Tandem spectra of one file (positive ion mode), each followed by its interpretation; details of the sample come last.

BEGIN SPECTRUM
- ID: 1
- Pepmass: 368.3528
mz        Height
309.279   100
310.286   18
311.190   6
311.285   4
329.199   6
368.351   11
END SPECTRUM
C23H46NO2+; most likely C23H46NO2 as [M]+. No structure assigned. (p = 0.82). RT = 7.9 min.
Peak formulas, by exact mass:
  309.279 = C20H37O2+ (C3H9N lost)

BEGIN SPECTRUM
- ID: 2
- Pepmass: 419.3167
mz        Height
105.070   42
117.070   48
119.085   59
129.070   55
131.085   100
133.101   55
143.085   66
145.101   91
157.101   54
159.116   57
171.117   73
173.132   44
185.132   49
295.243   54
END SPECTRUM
Tentatively CCC=CCC=CCC=CCC=CCC=CCC=CCC(COCC(O)CO)OC or a related isomer (C26H42O4, [M+H]+). (p = 0.56). RT = 8.0 min.
Peak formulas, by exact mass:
  105.070 = C8H9+
  117.070 = C9H9+
  119.085 = C9H11+
  129.070 = C10H9+
  131.085 = C10H11+
  133.101 = C10H13+
  143.085 = C11H11+
  145.101 = C11H13+
  157.101 = C12H13+
  159.116 = C12H15+
  171.117 = C13H15+
  173.132 = C13H17+
  185.132 = C14H17+
Candidates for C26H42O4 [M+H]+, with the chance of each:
  CCC=CCC=CCC=CCC=CCC=CCC=CCC(COCC(O)CO)OC 0.56
  other 0.44

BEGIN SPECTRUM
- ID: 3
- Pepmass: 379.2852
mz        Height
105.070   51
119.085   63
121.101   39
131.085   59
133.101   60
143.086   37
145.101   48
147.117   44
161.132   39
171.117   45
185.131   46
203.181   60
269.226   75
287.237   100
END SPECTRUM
C23H39O4+; most likely C23H38O4 as [M+H]+. No structure assigned. (p = 0.97). RT = 8.1 min.
Peak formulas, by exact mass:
  105.070 = C8H9+
  119.085 = C9H11+
  121.101 = C9H13+
  131.085 = C10H11+
  133.101 = C10H13+
  143.086 = C11H11+
  145.101 = C11H13+
  147.117 = C11H15+
  161.132 = C12H17+
  171.117 = C13H15+
  185.131 = C14H17+
  269.226 = C20H29+
  287.237 = C20H31O+ (C3H8O3 lost)

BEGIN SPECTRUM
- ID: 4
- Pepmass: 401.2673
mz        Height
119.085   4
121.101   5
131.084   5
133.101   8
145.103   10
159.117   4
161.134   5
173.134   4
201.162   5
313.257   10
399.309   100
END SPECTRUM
Tentative composition C23H38NaO4+. A better scan would help confirm this. Much of the strong signal is not assigned to this ion. RT = 8.2 min

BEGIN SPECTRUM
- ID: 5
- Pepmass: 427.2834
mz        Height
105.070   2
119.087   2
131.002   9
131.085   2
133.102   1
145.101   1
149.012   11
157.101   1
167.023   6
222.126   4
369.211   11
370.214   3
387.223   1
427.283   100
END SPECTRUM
Composition C25H40NaO4+; not identified further. This ion alone may not settle the call. RT = 8.3 min

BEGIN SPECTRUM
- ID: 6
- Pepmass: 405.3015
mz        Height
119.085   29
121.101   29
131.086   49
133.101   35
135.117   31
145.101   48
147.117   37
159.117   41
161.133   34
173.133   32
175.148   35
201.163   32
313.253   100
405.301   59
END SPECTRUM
C25H41O4+; most likely C25H40O4 as [M+H]+. No structure assigned. (p = 0.91). RT = 8.3 min.
Peak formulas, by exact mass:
  119.085 = C9H11+
  121.101 = C9H13+
  131.086 = C10H11+
  133.101 = C10H13+
  135.117 = C10H15+
  145.101 = C11H13+
  147.117 = C11H15+
  159.117 = C12H15+
  161.133 = C12H17+
  173.133 = C13H17+
  175.148 = C13H19+
  201.163 = C15H21+
  313.253 = C22H33O+ (C3H8O3 lost)
  405.301 = precursor

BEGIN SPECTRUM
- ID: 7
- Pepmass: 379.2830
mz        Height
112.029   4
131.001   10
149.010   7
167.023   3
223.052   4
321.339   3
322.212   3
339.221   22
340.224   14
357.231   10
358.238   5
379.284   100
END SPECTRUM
Tentative composition C21H40NaO4+. A better scan would help confirm this. RT = 8.6 min

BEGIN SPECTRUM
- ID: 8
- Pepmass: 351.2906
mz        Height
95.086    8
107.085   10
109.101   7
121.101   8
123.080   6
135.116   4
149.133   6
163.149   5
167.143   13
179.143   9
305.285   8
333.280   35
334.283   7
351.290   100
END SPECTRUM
Tentatively 3,4-Dimethyl-5-pentyl-2-furanundecanoic acid, CCCCCc1oc(CCCCCCCCCCC(=O)O)c(C)c1C or a related isomer (C22H38O3, [M+H]+). (p = 0.52). RT = 9.2 min.
Peak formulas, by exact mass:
  95.086 = C7H11+
  107.085 = C8H11+
  109.101 = C8H13+
  121.101 = C9H13+
  123.080 = C8H11O+
  135.116 = C10H15+
  149.133 = C11H17+
  163.149 = C12H19+
  167.143 = C11H19O+
  179.143 = C12H19O+
  305.285 = C21H37O+ (CH2O2 lost)
  333.280 = C22H37O2+ (H2O lost)
  351.290 = precursor
Candidates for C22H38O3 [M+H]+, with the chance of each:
  3,4-Dimethyl-5-pentyl-2-furanundecanoic acid, CCCCCc1oc(CCCCCCCCCCC(=O)O)c(C)c1C 0.41
  11-(5-hexyl-4-methylfuran-2-yl)undecanoic acid, CCCCCCc1oc(CCCCCCCCCCC(=O)O)cc1C 0.04
  other 0.55

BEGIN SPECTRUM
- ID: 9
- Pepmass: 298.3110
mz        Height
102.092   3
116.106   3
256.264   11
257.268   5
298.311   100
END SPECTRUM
Tentatively N-ethylheptadecanamide, CCCCCCCCCCCCCCCCC(=O)NCC or a related isomer (C19H39NO, [M+H]+). Class: Fatty Acyls. (p = 0.51). RT = 9.3 min.
Peak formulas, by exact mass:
  102.092 = C5H12NO+
  116.106 = C6H14NO+
  256.264 = C16H34NO+ (C3H6 lost)
  298.311 = precursor

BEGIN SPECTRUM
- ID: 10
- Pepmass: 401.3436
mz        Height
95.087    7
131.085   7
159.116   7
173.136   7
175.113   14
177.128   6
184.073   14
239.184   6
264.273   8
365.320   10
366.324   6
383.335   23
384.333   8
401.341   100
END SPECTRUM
Precursor loses 2 H2O to 365.320. Low-mass fragments fit 159.116 C12H15+, 131.085 C10H11+. No confident formula. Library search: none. RT = 9.5 min

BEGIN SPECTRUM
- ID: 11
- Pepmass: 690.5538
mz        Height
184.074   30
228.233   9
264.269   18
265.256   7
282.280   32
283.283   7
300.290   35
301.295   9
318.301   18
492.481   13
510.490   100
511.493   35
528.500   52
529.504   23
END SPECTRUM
Precursor loses C6H10O5 to 528.500, C6H12O6 to 510.490. No confident formula. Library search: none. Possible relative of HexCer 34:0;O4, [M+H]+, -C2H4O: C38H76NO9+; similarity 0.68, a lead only. RT = 9.6 min

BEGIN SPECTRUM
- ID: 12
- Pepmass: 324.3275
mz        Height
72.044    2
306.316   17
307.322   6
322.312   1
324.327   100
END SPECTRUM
C21H42NO+; most likely C21H41NO as [M+H]+. No structure assigned. (p = 0.76). RT = 9.6 min.
Peak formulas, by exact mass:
  72.044 = C3H6NO+
  306.316 = C21H40N+ (H2O lost)
  324.327 = precursor

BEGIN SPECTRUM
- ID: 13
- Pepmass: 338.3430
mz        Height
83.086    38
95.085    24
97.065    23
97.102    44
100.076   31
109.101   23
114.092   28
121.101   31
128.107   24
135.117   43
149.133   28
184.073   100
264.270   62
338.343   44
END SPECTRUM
Low-mass fragments fit 135.117 C10H15+, 121.101 C9H13+, 114.092 C6H12NO+, 109.101 C8H13+, 97.102 C7H13+, 95.085 C7H11+, 83.086 C6H11+. No confident formula. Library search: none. RT = 9.7 min

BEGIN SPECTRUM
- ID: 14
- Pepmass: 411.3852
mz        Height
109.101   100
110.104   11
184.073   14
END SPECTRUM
Tentative composition C26H51O3+. A better scan would help confirm this. (p = 0.75). RT = 9.8 min.
Peak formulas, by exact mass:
  109.101 = C8H13+

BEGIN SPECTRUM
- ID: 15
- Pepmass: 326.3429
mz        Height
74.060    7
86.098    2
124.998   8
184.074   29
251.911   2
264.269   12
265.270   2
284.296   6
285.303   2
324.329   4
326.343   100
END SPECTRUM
Precursor loses C3H6 to 284.296. Low-mass fragments fit 74.060 C3H8NO+. No confident formula. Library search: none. RT = 9.8 min

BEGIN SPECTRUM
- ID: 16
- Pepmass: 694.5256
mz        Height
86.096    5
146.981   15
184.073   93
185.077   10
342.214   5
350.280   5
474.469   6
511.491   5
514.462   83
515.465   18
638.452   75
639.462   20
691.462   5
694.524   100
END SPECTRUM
Precursor loses C6H12O6 to 514.462. Low-mass fragments fit 86.096 C5H12N+. No confident formula. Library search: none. RT = 9.9 min

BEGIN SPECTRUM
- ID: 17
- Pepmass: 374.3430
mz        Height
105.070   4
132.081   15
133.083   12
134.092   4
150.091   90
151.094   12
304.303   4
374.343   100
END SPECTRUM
Tentative composition C25H44NO+. (p = 0.53). RT = 9.9 min.
Peak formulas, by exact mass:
  105.070 = C8H9+
  132.081 = C9H10N+
  150.091 = C9H12NO+
  374.343 = precursor

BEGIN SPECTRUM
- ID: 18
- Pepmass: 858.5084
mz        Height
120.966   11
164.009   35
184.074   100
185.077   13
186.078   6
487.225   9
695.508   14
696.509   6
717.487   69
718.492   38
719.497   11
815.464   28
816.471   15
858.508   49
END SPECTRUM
Tentative composition C49H74NNaO8P+. Class: Glycerophospholipids. This ion alone may not settle the call. (p = 0.80). RT = 10.0 min.
Peak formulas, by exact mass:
  164.009 = C2H8NNaO4P+
  487.225 = C27H36O6P+
  815.464 = C47H69NaO8P+ (C2H5N lost)
  816.471 = C47H70NaO8P+•
  858.508 = precursor

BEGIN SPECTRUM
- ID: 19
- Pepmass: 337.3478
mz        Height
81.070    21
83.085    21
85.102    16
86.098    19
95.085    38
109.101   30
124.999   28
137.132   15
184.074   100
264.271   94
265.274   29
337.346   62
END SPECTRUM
Low-mass fragments fit 137.132 C10H17+, 109.101 C8H13+, 95.085 C7H11+, 85.102 C6H13+, 83.085 C6H11+, 81.070 C6H9+. No confident formula. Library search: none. RT = 10.1 min

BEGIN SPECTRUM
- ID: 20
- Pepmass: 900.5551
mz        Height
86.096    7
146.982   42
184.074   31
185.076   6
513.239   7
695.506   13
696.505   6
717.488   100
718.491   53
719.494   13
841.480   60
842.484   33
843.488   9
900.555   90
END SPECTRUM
Probably PC 44:12, C52H80NO8P, as [M+Na]+. (p = 0.85). RT = 10.2 min.
Peak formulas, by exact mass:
  86.096 = C5H12N+
  146.982 = C2H5NaO4P+
  841.480 = C49H71NaO8P+ (C3H9N lost)
  842.484 = C49H72NaO8P+•
  900.555 = precursor

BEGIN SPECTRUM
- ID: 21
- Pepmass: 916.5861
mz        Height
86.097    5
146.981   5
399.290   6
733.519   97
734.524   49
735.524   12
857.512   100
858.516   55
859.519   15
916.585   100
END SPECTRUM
C53H84NNaO8P+; most likely C53H84NO8P as [M+Na]+. No structure assigned. Class: Glycerophospholipids. (p = 0.88). RT = 10.2 min.
Peak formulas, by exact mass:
  86.097 = C5H12N+
  146.981 = C2H5NaO4P+
  399.290 = C26H39O3+
  857.512 = C50H75NaO8P+ (C3H9N lost)
  858.516 = C50H76NaO8P+•
  916.585 = precursor

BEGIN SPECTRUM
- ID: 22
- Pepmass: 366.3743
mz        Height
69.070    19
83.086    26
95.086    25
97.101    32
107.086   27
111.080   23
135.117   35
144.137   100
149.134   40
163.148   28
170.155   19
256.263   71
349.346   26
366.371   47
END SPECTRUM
Probably FA 24:1 amide, C24H47NO, as [M+H]+. (p = 0.79). RT = 10.3 min.
Peak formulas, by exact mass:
  69.070 = C5H9+
  83.086 = C6H11+
  95.086 = C7H11+
  97.101 = C7H13+
  107.086 = C8H11+
  111.080 = C7H11O+
  135.117 = C10H15+
  144.137 = C8H18NO+
  163.148 = C12H19+
  170.155 = C10H20NO+
  256.263 = C16H34NO+
  349.346 = C24H45O+ (NH3 lost)
  366.371 = precursor

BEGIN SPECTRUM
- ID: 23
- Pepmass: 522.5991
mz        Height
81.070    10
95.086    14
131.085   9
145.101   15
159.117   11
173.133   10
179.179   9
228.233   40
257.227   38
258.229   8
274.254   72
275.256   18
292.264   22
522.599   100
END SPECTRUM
Tentative composition C36H76N+. RT = 10.4 min

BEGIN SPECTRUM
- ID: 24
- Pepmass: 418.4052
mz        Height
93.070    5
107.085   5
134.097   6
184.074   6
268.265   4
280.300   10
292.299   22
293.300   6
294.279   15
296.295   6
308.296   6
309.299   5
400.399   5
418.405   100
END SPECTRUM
Tentative composition C28H52NO+. (p = 0.79). RT = 10.5 min.
Peak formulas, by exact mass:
  93.070 = C7H9+
  107.085 = C8H11+
  134.097 = C9H12N+
  268.265 = C17H34NO+
  280.300 = C19H38N+
  292.299 = C20H38N+
  294.279 = C19H36NO+
  296.295 = C19H38NO+
  308.296 = C20H38NO+
  418.405 = precursor

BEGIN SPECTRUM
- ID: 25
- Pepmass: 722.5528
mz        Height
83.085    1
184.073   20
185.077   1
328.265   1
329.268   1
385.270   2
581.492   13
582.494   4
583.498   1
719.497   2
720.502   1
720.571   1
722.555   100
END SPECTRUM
Formula candidates: C40H77NNaO8+ 0.09. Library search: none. RT = 10.5 min

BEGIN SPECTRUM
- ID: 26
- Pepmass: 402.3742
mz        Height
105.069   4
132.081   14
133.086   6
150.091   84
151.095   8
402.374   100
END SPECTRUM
C27H48NO+; most likely C27H47NO as [M+H]+. No structure assigned. (p = 0.78). RT = 10.5 min.
Peak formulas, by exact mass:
  105.069 = C8H9+
  132.081 = C9H10N+
  150.091 = C9H12NO+
  402.374 = precursor
Candidates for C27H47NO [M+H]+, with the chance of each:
  N-octadecyl-3-phenylpropanamide, CCCCCCCCCCCCCCCCCCNC(=O)CCc1ccccc1 0.18
  CCCCCCCCCCCCCCCCCCNC(=O)c1ccc(CC)cc1 (in silico) 0.11
  other 0.71

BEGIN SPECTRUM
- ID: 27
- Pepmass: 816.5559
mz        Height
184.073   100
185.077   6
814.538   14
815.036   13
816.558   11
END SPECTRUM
Tentative composition C47H79NO8P+. (p = 0.87). RT = 10.6 min.
Peak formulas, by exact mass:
  184.073 = C5H15NO4P+
  816.558 = precursor

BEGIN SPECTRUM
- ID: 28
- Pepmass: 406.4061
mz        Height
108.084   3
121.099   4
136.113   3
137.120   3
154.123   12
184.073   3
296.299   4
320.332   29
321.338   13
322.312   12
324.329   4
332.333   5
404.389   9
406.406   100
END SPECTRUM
Formula candidates: C27H52NO+ 0.73. If right, neutral C27H51NO, [M+H]+. Under C27H52NO+: fragment formulas: 322.312 C21H40NO+, 320.332 C22H42N+, 154.123 C9H16NO+. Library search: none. RT = 10.6 min

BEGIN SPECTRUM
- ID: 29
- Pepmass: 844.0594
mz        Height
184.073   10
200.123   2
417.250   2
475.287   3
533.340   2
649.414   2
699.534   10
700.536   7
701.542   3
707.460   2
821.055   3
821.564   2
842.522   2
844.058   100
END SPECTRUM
No confident formula. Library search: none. RT = 10.8 min

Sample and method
Source given for the study: food metagenome
Mass spectrometer: maXis
Sample metadata: method: dilution 1x; material: silversides 12
Dataset: GFOP - subsets - Qemistree
